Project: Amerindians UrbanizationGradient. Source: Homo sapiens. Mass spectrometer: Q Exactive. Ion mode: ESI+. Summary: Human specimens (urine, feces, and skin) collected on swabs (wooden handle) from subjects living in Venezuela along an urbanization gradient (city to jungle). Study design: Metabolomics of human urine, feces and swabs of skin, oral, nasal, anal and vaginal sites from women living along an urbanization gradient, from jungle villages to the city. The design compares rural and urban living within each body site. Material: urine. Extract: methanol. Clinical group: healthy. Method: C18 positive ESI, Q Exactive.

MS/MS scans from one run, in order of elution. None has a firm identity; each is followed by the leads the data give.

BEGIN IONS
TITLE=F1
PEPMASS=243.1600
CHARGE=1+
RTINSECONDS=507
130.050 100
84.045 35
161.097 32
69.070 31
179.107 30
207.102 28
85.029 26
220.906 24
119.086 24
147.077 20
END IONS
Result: Fragments with one fitting formula: 85.029 C4H5O2+, 69.070 C5H9+. Formula: undetermined. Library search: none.

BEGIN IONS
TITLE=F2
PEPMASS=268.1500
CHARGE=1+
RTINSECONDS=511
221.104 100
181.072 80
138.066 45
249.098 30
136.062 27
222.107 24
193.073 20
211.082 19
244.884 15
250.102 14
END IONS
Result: Formula: undetermined. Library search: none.

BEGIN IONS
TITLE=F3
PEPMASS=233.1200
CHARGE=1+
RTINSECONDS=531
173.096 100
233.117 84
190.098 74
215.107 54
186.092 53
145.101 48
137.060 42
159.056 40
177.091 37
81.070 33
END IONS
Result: Fragments with one fitting formula: 81.070 C6H9+. Formula: undetermined. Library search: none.
